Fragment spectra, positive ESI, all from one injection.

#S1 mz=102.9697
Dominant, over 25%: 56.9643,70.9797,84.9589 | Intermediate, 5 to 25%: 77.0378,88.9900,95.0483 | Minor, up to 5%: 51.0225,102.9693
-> Likely calcium adduct ion: CaCH3O3+. Eluted at 11.0 min.

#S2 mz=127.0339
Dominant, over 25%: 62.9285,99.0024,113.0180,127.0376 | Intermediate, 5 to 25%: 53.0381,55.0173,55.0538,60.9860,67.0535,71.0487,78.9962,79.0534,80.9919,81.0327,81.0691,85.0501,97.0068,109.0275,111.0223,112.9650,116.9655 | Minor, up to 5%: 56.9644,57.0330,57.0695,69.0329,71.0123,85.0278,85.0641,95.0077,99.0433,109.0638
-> Precursor loses C2H4 to 99.0024. Small ions: 53.0381 C4H5+. Eluted at 11.1 min.

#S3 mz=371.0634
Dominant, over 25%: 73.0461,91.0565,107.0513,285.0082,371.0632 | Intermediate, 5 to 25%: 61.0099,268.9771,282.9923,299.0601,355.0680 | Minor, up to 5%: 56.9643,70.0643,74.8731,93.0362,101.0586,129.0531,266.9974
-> Likely siloxane background ion. Eluted at 11.1 min.

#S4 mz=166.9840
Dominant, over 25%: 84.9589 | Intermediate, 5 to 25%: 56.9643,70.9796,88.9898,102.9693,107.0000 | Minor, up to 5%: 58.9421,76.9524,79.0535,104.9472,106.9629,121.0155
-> Likely inorganic or metal-containing ion. Eluted at 11.1 min.

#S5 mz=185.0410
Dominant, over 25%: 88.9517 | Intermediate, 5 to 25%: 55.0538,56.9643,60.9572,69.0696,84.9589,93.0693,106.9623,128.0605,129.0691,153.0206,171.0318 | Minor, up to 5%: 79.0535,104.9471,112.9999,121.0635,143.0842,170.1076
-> Tentative composition C6H10NaO5+. This spectrum alone may not be enough to confirm it. Some main peaks are unassigned, so the spectrum may be mixed. Eluted at 11.0 min.

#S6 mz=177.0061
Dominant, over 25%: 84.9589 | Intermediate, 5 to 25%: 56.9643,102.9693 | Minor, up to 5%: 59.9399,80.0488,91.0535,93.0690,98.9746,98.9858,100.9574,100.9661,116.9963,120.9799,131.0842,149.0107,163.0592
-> Likely calcium adduct ion: CaC4H9O5+. Eluted at 11.1 min.

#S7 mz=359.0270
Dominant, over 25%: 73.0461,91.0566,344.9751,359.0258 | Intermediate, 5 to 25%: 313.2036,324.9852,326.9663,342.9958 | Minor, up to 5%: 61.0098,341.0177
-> The ion is C19H7N2O6+. Possibly formed in the source. Some main peaks are unassigned, so the spectrum may be mixed. Eluted at 11.1 min.

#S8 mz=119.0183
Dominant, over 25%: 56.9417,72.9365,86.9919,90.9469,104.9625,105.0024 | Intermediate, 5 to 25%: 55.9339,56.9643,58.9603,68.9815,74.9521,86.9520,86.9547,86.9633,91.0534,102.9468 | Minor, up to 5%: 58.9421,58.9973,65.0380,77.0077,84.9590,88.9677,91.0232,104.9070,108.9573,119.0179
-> Likely inorganic or metal-containing ion. Eluted at 11.1 min.

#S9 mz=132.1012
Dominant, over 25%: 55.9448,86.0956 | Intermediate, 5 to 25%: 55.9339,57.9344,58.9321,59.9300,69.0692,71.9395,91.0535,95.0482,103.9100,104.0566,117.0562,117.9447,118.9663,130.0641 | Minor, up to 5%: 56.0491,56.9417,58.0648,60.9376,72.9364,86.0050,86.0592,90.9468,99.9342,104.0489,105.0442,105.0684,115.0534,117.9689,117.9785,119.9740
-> [M+H]+ of C6H13NO2; a weak lead is Isoleucine, CCC(C)C(N)C(=O)O or something close to it. Class: Carboxylic acids and derivatives. Eluted at 11.1 min.
Peaks:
- 86.0956 = C5H12N+ loss of CH2O2
- 86.0592 = C4H8NO+ loss of C2H6O
- 69.0692 = C5H9+ loss of CH5NO2
- 56.0491 = C3H6N+ loss of C3H8O2
Structure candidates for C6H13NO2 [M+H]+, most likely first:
- Isoleucine, CCC(C)C(N)C(=O)O, p=0.52
- Leucine, CC(C)CC(N)C(=O)O, p=0.05
- not listed, p=0.43

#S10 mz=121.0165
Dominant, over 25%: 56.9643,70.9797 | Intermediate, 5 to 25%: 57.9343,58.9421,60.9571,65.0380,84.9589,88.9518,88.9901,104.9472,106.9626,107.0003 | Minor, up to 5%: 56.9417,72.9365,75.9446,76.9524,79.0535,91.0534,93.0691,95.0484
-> Likely calcium adduct ion: CaC2H9O3+. Eluted at 11.1 min.

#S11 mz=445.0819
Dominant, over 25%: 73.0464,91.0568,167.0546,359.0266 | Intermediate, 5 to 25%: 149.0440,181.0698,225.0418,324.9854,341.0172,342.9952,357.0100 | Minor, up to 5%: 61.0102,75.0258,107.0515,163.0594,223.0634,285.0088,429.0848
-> Likely siloxane background ion. Eluted at 11.1 min.

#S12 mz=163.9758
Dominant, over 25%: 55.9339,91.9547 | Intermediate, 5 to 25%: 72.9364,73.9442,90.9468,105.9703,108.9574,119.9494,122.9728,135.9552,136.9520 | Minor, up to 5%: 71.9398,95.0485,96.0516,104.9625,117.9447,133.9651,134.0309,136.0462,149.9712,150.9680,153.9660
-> Likely inorganic or metal-containing ion. Eluted at 11.0 min.

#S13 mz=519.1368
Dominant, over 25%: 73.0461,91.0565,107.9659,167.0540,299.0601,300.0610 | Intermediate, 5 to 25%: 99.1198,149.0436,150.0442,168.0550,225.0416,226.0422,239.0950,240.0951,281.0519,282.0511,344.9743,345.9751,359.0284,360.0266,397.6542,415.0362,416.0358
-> Likely siloxane background ion. Eluted at 11.1 min.

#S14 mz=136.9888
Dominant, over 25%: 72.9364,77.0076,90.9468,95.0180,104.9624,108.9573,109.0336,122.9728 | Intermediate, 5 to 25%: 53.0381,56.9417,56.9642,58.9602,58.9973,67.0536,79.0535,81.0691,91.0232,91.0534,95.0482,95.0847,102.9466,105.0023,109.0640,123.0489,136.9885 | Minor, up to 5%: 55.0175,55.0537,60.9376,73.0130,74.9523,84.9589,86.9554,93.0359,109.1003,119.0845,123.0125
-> Likely iron adduct ion: FeC2H9O3+. Eluted at 11.0 min.

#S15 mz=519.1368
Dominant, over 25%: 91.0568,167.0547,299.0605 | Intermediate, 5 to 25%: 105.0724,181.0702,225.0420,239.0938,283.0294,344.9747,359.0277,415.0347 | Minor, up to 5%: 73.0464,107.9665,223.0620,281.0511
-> Likely siloxane background ion. Eluted at 11.1 min.

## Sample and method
Organism or sample type: Homo sapiens
MS platform: Orbitrap Fusion Lumos
Material: plasma (NIST SRM 1950)
Method: C18 HSS T3, positive mode
Extract: cold ethanol protein precipitation
Study: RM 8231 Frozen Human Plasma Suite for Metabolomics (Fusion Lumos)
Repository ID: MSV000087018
